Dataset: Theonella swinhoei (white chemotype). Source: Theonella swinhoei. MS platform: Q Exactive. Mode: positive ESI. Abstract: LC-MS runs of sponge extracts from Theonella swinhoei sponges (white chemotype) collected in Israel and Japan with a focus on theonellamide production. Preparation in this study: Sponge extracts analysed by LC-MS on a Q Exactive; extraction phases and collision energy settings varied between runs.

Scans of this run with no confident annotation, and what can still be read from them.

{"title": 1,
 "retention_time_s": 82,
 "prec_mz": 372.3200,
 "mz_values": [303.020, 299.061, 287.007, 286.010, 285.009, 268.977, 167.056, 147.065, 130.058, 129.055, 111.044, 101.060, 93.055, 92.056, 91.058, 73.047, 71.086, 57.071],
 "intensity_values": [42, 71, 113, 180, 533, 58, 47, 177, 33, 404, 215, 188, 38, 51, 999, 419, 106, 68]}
Small ions: 129.055 C6H9O3+, 111.044 C6H7O2+, 101.060 C5H9O2+, 71.086 C5H11+.

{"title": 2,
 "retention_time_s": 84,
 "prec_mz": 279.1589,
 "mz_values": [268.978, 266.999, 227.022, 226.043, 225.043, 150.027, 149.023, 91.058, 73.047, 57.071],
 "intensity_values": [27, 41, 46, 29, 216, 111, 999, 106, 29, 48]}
Tentatively Dibutyl phthalate, CCCCOC(=O)c1ccccc1C(=O)OCCCC or a related isomer (C16H22O4, [M+H]+). Class: Benzene and substituted derivatives.
Candidates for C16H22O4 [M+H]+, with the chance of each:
  23% Dibutyl phthalate, CCCCOC(=O)c1ccccc1C(=O)OCCCC
  11% Diisobutyl phthalate, CC(C)COC(=O)c1ccccc1C(=O)OCC(C)C
  9% Octyl hydrogen phthalate, CCCCCCCCOC(=O)c1ccccc1C(=O)O
  57% other
Peak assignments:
  57.071 C4H9+
  149.023 C8H5O3+

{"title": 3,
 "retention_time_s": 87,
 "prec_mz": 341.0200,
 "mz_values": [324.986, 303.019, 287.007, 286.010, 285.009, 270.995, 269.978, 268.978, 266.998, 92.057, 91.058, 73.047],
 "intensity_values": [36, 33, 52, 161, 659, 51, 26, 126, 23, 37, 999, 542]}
Reads as metal adduct ion.

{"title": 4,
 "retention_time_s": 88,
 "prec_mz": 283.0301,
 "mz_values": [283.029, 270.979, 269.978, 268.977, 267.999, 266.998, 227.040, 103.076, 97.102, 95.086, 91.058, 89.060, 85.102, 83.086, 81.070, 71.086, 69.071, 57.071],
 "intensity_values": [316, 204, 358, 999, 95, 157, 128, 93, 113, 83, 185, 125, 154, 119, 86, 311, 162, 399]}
Small ions: 81.070 C6H9+, 71.086 C5H11+, 69.071 C5H9+.

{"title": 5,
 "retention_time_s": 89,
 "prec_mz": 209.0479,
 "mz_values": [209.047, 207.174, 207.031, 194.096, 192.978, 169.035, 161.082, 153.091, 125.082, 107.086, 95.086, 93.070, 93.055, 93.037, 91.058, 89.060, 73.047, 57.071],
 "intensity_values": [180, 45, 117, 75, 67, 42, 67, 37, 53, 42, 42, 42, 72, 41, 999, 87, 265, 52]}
Tentative formulas, best first: C7H13O5S+, score 0.25. Small ions: 161.082 C7H13O4+, 93.055 C3H9O3+, 89.060 C4H9O2+, 57.071 C4H9+.

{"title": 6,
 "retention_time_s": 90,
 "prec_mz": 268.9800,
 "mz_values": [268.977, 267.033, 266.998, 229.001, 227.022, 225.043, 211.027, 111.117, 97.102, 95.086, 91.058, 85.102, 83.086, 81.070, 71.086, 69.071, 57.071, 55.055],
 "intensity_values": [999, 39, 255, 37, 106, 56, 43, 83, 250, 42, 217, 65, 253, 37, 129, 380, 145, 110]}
Small ions: 57.071 C4H9+.

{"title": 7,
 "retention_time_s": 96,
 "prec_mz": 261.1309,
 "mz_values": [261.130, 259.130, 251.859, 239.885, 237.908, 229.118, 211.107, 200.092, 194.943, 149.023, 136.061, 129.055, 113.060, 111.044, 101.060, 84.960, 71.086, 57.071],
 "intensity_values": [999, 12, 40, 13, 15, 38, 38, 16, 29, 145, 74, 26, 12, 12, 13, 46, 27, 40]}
Composition C10H22NaO6+; not identified further. This ion alone may not settle the call.

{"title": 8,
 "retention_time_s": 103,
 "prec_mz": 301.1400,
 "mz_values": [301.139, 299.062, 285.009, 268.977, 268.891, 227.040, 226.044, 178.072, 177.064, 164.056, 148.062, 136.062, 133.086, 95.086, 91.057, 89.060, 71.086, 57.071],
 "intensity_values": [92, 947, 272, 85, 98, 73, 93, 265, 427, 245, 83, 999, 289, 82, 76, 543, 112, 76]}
Reads as siloxane background ion.
